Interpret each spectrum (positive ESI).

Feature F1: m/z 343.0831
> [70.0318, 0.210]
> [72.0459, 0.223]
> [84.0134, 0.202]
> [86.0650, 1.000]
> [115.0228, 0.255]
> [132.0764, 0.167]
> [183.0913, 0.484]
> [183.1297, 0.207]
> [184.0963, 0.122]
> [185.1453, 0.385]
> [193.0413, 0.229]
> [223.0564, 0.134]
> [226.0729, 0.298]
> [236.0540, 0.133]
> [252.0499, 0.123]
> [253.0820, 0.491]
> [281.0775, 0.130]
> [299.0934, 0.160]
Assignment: Losses from the precursor: CO2 to 299.0934. No confident formula. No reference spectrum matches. Retention 173 s.

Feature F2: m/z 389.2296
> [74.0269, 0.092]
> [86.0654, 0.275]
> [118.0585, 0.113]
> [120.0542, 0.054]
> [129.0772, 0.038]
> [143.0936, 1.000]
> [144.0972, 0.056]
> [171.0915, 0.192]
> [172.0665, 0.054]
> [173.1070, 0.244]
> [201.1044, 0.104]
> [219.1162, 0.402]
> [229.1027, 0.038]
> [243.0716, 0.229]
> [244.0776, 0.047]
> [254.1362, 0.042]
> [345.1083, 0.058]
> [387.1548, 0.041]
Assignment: By mass alone: 173.1070 C11H13N2+, 171.0915 C11H11N2+. No confident formula. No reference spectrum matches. Retention 157 s.

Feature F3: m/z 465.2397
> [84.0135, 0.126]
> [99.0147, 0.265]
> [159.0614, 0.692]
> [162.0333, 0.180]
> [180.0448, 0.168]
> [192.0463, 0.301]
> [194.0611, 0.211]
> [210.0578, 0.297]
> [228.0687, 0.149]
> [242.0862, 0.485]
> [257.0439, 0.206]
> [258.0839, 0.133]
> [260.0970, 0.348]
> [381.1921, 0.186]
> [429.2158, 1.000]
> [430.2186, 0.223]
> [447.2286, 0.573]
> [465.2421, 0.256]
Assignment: Losses from the precursor: H2O to 447.2286, 2 H2O to 429.2158. No confident formula. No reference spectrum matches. Retention 181 s.

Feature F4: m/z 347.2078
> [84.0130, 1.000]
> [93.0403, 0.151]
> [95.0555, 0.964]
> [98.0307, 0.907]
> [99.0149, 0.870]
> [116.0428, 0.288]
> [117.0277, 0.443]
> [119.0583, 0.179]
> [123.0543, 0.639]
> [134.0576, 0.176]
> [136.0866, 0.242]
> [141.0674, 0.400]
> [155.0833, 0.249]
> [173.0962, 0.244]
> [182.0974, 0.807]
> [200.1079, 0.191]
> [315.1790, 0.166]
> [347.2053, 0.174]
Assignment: By mass alone: 136.0866 C7H10N3+. No confident formula. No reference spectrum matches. Retention 186 s.

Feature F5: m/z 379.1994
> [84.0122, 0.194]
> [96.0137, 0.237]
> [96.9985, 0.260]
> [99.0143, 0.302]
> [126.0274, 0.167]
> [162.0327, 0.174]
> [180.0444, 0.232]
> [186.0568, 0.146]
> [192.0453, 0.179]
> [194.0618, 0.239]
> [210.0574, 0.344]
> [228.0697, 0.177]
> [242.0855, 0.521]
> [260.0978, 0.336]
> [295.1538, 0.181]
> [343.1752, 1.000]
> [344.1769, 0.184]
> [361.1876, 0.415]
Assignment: Losses from the precursor: H2O to 361.1876. No confident formula. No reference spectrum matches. Retention 170 s.

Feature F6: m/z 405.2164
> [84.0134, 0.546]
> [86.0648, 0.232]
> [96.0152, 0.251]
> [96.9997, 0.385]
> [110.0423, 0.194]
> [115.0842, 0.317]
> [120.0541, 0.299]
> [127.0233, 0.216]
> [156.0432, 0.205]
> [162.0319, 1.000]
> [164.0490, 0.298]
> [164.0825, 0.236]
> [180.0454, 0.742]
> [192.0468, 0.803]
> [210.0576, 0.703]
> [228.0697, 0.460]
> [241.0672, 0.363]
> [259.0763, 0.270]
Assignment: No confident formula. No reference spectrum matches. Retention 161 s.

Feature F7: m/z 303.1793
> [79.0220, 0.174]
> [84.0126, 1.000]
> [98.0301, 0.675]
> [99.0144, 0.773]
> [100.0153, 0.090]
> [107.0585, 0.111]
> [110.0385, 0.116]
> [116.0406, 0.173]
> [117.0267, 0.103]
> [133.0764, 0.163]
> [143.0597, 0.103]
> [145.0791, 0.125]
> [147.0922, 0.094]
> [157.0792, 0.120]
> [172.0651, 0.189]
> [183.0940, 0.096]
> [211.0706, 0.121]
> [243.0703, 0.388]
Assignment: By mass alone: 147.0922 C9H11N2+, 143.0597 C9H7N2+, 133.0764 C8H9N2+. No confident formula. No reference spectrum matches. Retention 186 s.

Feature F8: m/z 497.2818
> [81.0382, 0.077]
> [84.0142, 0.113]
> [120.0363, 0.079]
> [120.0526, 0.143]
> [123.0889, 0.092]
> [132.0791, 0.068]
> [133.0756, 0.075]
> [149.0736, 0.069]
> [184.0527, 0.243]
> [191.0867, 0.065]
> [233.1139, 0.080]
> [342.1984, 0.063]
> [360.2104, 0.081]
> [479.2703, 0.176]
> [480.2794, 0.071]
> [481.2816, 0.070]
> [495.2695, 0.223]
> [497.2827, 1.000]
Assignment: Losses from the precursor: H2O to 479.2703. By mass alone: 133.0756 C8H9N2+. No confident formula. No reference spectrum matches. Retention 205 s.

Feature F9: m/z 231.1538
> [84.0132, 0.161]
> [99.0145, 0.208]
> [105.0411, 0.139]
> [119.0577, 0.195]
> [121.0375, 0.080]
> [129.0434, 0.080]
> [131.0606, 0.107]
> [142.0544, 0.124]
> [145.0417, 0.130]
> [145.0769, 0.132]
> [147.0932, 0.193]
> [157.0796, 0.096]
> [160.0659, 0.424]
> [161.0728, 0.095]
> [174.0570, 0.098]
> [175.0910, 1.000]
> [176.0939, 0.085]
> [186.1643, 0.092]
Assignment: Losses from the precursor: C4H8 to 175.0910. No confident formula. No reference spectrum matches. Retention 197 s.

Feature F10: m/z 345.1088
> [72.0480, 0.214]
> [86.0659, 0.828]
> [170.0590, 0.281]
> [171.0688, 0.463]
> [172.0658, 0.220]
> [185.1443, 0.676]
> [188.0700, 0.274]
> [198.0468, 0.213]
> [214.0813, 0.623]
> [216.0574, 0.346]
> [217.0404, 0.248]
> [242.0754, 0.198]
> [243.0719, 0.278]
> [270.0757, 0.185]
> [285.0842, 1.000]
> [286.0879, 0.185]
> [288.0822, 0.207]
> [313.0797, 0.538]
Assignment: Losses from the precursor: C2H5NO2 to 270.0757. No confident formula. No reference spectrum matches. Retention 176 s.

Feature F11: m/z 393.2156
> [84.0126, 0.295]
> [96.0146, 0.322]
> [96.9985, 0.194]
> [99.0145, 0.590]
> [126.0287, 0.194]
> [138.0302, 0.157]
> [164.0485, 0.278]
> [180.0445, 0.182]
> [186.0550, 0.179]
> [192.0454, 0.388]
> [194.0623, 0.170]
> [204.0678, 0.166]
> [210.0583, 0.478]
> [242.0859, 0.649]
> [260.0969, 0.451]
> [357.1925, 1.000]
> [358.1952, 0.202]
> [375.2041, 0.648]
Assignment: Losses from the precursor: H2O to 375.2041, 2 H2O to 357.1925. No confident formula. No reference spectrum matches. Retention 189 s.

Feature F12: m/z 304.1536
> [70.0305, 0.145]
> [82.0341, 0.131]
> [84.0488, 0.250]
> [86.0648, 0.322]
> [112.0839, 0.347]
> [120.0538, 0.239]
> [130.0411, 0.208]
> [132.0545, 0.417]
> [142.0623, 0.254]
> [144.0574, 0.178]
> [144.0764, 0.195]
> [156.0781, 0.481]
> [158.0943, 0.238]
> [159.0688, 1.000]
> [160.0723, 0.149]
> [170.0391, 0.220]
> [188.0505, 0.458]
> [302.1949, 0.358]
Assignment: Losses from the precursor: C6H10O4 to 158.0943. By mass alone: 144.0764 C5H10N3O2+. No confident formula. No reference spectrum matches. Retention 152 s.

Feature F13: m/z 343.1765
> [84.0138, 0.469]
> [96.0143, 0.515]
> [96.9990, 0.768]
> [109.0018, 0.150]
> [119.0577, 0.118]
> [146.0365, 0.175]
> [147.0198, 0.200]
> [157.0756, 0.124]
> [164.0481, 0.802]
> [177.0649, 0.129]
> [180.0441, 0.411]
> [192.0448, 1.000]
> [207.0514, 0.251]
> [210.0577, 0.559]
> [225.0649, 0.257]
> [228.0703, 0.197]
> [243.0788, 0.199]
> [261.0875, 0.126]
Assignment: By mass alone: 157.0756 C10H9N2+. No confident formula. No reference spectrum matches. Retention 200 s.

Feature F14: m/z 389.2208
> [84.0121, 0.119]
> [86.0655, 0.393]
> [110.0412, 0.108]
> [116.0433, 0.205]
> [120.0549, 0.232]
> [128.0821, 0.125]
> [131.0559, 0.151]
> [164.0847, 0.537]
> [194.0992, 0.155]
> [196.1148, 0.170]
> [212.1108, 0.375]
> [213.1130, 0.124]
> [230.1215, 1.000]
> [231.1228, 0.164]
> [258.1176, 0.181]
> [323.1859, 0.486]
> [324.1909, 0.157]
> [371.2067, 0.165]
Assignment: By mass alone: 120.0549 C6H6N3+. No confident formula. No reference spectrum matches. Retention 147 s.

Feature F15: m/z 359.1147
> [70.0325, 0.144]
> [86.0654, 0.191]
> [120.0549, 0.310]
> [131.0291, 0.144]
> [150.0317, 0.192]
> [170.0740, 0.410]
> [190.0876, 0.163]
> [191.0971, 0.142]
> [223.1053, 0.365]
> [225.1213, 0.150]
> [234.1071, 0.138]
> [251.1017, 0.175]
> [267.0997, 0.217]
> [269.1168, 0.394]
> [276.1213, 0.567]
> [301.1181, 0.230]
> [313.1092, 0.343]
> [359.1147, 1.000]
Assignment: Losses from the precursor: CH2O2 to 313.1092. By mass alone: 120.0549 C6H6N3+. No confident formula. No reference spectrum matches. Retention 153 s.

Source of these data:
Species: Amanita muscaria subsp. flavivolvata
Instrument: impact HD
Study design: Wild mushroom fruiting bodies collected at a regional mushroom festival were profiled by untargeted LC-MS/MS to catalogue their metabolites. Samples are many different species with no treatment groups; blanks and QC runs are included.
Run details: material: mushroom fruiting body tissue; setting: wild collected, mushroom festival, rural; extract: methanol
Dataset: Mount Pisgah Mushrooms 2019 Samples
